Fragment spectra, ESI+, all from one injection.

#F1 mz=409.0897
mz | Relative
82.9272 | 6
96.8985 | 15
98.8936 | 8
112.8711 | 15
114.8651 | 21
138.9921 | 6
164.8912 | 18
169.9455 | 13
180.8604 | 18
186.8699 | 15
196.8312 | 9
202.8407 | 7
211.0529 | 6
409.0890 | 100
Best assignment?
Likely inorganic or metal-containing ion. Estimated probability 0.65. It comes off at 0.3 min.

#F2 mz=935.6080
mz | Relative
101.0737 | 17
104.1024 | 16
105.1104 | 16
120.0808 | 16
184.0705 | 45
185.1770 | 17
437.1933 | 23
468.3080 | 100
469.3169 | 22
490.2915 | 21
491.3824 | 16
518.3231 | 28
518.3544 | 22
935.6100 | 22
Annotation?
Best ion formula, uncertain: C44H93N2O14P2+. This ion alone may not settle the call. Estimated probability 0.55. It comes off at 6.2 min.

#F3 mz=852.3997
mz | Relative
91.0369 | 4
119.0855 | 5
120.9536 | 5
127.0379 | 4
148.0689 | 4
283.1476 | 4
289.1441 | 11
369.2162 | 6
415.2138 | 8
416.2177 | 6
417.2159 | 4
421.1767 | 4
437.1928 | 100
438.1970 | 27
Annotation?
Best ion formula, uncertain: C48H60NaO12+. What was isolated is the M+1 isotope of that ion. Estimated probability 0.50. It comes off at 6.2 min.

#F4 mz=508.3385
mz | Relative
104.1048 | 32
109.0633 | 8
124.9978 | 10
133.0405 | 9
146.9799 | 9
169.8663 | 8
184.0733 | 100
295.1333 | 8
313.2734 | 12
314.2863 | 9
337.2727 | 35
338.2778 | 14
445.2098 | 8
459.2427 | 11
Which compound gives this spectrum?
Fragments: 337.2727 C21H37O3+, 313.2734 C19H37O3+. A weak lead: LPC 17:1, C25H50NO7P, [M+H]+. Estimated probability 0.58. It comes off at 6.7 min.

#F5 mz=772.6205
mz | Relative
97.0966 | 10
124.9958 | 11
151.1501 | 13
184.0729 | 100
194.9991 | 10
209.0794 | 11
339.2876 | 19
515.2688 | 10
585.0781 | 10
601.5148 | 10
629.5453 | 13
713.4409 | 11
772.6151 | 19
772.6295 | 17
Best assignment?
Probably PC O-36:2, C44H86NO7P, as [M+H]+. Estimated probability 0.75. It comes off at 7.3 min.

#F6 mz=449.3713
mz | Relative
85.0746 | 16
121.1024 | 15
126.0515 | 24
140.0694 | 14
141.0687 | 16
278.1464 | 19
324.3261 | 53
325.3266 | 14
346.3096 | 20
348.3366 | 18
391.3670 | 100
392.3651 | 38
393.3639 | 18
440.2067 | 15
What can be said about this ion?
Best ion formula, uncertain: C25H50N2NaO3+. This ion alone may not settle the call. It comes off at 7.4 min.

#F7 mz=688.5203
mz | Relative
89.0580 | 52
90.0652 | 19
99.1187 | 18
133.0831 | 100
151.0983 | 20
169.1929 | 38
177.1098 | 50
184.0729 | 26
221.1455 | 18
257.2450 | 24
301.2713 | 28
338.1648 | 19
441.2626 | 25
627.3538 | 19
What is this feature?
Best ion formula, uncertain: C34H74NO12+. This spectrum alone may not be enough to confirm it. Much of the strong signal is not assigned to this ion. It comes off at 7.5 min.

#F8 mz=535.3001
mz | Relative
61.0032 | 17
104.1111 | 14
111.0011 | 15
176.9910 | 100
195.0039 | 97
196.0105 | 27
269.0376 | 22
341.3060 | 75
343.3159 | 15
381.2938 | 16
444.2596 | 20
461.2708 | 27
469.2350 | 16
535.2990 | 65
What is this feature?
Probably LPG 18:0, C24H49O9P, as [M+Na]+. This scan alone may not settle the call. Estimated probability 0.80. It comes off at 7.5 min.

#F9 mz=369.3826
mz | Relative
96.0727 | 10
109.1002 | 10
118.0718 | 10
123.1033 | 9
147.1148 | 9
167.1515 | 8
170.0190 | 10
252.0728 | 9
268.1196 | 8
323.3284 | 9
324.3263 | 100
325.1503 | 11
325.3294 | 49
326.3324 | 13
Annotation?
Best ion formula, uncertain: C23H49N2O+. It comes off at 7.7 min.

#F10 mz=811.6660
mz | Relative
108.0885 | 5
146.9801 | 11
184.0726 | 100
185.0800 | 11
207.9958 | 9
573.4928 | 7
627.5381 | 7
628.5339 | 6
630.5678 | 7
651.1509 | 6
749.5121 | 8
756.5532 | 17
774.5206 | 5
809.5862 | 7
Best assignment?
Ion C47H92N2O6P+, likely [M+H]+ of C47H91N2O6P; structure open. Estimated probability 0.75. It comes off at 7.9 min.

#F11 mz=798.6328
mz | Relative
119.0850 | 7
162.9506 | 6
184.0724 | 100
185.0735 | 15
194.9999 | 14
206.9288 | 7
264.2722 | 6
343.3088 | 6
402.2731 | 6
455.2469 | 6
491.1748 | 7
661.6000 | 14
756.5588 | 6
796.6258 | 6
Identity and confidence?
A weak lead: PC O-38:3, C46H88NO7P, [M+H]+. Estimated probability 0.58. It comes off at 8.0 min.

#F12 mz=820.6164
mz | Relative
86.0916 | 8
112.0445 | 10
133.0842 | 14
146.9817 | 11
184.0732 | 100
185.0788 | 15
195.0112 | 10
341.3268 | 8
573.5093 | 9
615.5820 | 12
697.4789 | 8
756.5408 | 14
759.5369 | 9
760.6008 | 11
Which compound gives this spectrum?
Probably PC O-40:6, C48H86NO7P, as [M+H]+. Estimated probability 0.75. It comes off at 8.6 min.

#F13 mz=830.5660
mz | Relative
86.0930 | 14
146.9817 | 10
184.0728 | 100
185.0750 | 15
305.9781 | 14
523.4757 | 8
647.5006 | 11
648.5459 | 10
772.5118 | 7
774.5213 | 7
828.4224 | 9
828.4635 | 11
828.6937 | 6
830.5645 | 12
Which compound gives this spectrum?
A weak lead: PC 40:8, C48H81NO8P, [M]+. Estimated probability 0.60. It comes off at 9.1 min.

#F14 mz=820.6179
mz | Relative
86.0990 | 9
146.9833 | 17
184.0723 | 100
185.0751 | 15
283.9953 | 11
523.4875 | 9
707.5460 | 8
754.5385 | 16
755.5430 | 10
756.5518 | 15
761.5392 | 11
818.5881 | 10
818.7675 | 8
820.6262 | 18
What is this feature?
Mass differences fit C3H9N to 761.5392. Ion C48H87NO7P+, likely [M+H]+ of C48H86NO7P; structure open. Estimated probability 0.75. It comes off at 9.3 min.

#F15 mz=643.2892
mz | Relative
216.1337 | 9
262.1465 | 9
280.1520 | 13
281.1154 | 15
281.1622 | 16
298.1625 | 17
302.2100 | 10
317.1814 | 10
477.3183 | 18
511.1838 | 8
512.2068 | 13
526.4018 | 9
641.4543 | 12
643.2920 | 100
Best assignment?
Best ion formula, uncertain: C33H50NaO7P2+. This ion alone may not settle the call. It comes off at 9.7 min.

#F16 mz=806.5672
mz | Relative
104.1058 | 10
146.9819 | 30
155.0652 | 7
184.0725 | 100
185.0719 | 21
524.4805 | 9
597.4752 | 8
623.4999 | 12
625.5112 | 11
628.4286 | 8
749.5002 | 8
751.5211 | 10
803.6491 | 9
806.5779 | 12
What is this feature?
Probably PC 38:6, C46H80NO8P, as [M+H]+. Estimated probability 0.75. It comes off at 9.7 min.

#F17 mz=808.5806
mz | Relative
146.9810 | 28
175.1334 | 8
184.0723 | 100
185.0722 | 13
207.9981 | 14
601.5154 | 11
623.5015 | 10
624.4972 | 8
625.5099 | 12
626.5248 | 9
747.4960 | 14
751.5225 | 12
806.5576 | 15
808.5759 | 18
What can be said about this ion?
Main product ions: 751.5225 C43H76O8P+, 601.5154 C39H69O4+. Probably PC 38:5, C46H82NO8P, as [M+H]+. Estimated probability 0.75. It comes off at 10.2 min.

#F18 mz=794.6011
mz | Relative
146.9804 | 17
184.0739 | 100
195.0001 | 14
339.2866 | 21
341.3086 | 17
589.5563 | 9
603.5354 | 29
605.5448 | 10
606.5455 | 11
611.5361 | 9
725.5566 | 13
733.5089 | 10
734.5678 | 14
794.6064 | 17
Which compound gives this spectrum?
Main product ions: 606.5455 C38H72NO4+, 603.5354 C39H71O4+. Probably PC O-38:5, C46H84NO7P, as [M+H]+. Estimated probability 0.74. It comes off at 10.5 min.

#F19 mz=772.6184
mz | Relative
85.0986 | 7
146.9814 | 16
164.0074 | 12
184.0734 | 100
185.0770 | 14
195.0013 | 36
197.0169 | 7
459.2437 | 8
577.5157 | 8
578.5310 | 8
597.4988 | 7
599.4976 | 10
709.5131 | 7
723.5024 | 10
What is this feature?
Probably PC O-36:2, C44H86NO7P, as [M+H]+. Estimated probability 0.75. It comes off at 11.0 min.

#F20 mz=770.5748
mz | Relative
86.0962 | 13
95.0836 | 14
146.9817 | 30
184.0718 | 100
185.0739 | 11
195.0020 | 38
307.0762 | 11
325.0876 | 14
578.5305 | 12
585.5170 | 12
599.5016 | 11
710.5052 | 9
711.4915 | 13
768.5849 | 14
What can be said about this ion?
Assigned ions: 711.4915 C40H72O8P+, 578.5305 C40H68NO+, 86.0962 C5H12N+. Best ion formula, uncertain: C43H81NO8P+. Estimated probability 0.58. It comes off at 11.2 min.

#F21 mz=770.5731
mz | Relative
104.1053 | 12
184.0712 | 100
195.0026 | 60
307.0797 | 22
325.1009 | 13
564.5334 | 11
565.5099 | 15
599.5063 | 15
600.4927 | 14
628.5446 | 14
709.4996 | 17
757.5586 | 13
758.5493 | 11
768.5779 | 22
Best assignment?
Best ion formula, uncertain: C43H81NO8P+. It comes off at 11.9 min.

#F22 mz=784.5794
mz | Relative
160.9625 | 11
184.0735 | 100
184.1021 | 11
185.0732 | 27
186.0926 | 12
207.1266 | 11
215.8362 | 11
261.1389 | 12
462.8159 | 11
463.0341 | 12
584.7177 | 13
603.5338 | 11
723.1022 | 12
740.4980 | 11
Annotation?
Best ion formula, uncertain: C44H83NO8P+. Estimated probability 0.65. It comes off at 13.5 min.

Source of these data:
Sample origin: Homo sapiens
MS platform: maXis
Time: day -66
Method: maXis
Clinical group: non-cystic fibrosis
Material: sputum
Title: Rapid Response non-CF1
